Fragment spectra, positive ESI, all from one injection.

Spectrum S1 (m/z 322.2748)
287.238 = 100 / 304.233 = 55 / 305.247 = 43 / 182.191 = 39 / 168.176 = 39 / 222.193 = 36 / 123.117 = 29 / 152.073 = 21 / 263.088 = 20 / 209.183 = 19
Ion formula C20H36NO2+; adduct and structure open. tR 413 s.

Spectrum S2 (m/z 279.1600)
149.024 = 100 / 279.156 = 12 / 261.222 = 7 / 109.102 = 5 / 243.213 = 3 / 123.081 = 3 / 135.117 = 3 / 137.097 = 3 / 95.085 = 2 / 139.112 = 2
[M+H]+ of C16H22O4; a weak lead is Dibutyl phthalate, CCCCOC(=O)c1ccccc1C(=O)OCCCC or something close to it. Class: Benzene and substituted derivatives. tR 415 s.
Chance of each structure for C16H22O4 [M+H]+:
- Dibutyl phthalate, CCCCOC(=O)c1ccccc1C(=O)OCCCC: 0.51
- Diisobutyl phthalate, CC(C)COC(=O)c1ccccc1C(=O)OCC(C)C: 0.07
- MEHP, CCCCC(CC)COC(=O)c1ccccc1C(=O)O: 0.05
- other: 0.37
Peak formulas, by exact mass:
- 109.102 C8H13+
- 149.024 C8H5O3+

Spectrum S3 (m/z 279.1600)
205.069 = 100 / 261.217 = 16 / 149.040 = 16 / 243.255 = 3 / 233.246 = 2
Ion formula C16H23O4+; adduct and structure open. This scan alone may not settle the call. Some main peaks are unassigned, so the spectrum may be mixed. tR 416 s.

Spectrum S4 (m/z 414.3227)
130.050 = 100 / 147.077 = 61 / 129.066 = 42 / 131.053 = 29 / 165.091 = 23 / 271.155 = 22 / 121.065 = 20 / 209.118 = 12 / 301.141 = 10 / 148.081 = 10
[M+H]+ of C23H43NO5; a weak lead is Glu-C18:0, CCCCCCCCCCCCCCCCCC(=O)NC(CCC(=O)O)C(=O)O or something close to it. tR 417 s.
Chance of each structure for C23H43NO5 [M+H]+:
- Glu-C18:0, CCCCCCCCCCCCCCCCCC(=O)NC(CCC(=O)O)C(=O)O: 0.30
- other: 0.70
Peak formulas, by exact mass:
- 121.065 C8H9O+
- 130.050 C5H8NO3+
- 165.091 C10H13O2+
- 209.118 C12H17O3+
- 271.155 C14H23O5+

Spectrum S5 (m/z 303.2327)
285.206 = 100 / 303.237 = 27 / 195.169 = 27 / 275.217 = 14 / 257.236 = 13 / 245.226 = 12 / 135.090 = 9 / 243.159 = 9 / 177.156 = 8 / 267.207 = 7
Tentative composition C20H31O2+. This scan alone may not settle the call. Some main peaks are unassigned, so the spectrum may be mixed. tR 421 s.

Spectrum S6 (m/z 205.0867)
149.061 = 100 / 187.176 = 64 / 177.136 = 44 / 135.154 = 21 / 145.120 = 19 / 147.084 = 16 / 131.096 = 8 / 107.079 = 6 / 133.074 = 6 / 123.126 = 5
Tentative composition C12H13O3+. This scan alone may not settle the call. Some main peaks are unassigned, so the spectrum may be mixed. tR 422 s.

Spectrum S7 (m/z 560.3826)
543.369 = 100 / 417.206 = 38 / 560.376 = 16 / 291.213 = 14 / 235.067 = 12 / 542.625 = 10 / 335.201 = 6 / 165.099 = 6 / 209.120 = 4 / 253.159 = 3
Tentative composition C29H54NO9+. This scan alone may not settle the call. Some main peaks are unassigned, so the spectrum may be mixed. tR 423 s.

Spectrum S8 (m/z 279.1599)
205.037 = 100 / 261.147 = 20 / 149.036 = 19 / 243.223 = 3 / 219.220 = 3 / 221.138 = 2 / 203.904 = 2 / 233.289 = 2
Ion formula C16H23O4+; adduct and structure open. This scan alone may not settle the call. Some main peaks are unassigned, so the spectrum may be mixed. tR 425 s.

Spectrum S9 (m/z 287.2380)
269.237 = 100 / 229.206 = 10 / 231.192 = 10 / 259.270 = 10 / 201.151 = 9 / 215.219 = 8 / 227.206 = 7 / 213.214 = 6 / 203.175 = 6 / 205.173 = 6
Tentative composition C20H31O+. This ion alone may not settle the call. Some main peaks are unassigned, so the spectrum may be mixed. tR 425 s.

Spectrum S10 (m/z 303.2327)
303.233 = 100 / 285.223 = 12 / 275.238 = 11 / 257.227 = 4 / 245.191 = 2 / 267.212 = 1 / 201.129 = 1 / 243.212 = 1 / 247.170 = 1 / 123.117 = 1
Ion formula C20H31O2+; adduct and structure open. This scan alone may not settle the call. tR 430 s.
Peak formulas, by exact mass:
- 123.117 C9H15+
- 201.129 C14H17O+
- 243.212 C18H27+ loss of C2H4O2
- 245.191 C17H25O+ loss of C3H6O
- 247.170 C16H23O2+ loss of C4H8
- 257.227 C19H29+ loss of CH2O2
- 267.212 C20H27+ loss of 2 H2O
- 275.238 C19H31O+ loss of CO
- 285.223 C20H29O+ loss of H2O
- 303.233 precursor

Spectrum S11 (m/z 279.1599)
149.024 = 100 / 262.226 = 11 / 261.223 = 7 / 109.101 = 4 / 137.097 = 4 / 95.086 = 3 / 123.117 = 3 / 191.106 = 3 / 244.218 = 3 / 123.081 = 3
Ion C16H23O4+, likely [M+H]+ of C16H22O4; structure open. Class: Benzene and substituted derivatives. tR 434 s.
Chance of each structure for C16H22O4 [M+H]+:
- Dibutyl phthalate, CCCCOC(=O)c1ccccc1C(=O)OCCCC: 0.30
- Diisobutyl phthalate, CC(C)COC(=O)c1ccccc1C(=O)OCC(C)C: 0.07
- MEHP, CCCCC(CC)COC(=O)c1ccccc1C(=O)O: 0.05
- other: 0.58
Peak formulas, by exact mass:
- 109.101 C8H13+
- 149.024 C8H5O3+

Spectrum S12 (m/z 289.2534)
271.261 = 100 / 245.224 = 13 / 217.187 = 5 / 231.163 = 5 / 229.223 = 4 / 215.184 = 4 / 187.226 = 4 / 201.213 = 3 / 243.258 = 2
Ion formula C20H33O+; adduct and structure open. This scan alone may not settle the call. Some main peaks are unassigned, so the spectrum may be mixed. tR 438 s.

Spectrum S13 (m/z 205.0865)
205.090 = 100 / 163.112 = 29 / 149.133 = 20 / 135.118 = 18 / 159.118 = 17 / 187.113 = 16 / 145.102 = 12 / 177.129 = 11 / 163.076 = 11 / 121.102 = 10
Tentative composition C12H13O3+. This scan alone may not settle the call. tR 440 s.

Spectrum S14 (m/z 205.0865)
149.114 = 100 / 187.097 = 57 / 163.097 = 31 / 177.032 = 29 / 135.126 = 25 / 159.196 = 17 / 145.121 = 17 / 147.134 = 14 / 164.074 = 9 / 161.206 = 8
Tentative composition C12H13O3+. This scan alone may not settle the call. Some main peaks are unassigned, so the spectrum may be mixed. tR 441 s.

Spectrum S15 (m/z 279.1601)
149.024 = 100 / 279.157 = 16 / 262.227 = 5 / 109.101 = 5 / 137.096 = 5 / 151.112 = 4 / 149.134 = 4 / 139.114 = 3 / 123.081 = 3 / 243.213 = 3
[M+H]+ of C16H22O4; a weak lead is Dibutyl phthalate, CCCCOC(=O)c1ccccc1C(=O)OCCCC or something close to it. Class: Benzene and substituted derivatives. tR 442 s.
Chance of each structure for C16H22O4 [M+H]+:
- Dibutyl phthalate, CCCCOC(=O)c1ccccc1C(=O)OCCCC: 0.50
- Diisobutyl phthalate, CC(C)COC(=O)c1ccccc1C(=O)OCC(C)C: 0.07
- MEHP, CCCCC(CC)COC(=O)c1ccccc1C(=O)O: 0.05
- other: 0.38
Peak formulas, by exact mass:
- 109.101 C8H13+
- 137.096 C9H13O+
- 149.024 C8H5O3+
- 151.112 C10H15O+
- 279.157 precursor

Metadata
MS platform: LTQ Velos ETD
Sample metadata: method: lipidomics LC-MS/MS positive mode; run type: pooled QC
Study: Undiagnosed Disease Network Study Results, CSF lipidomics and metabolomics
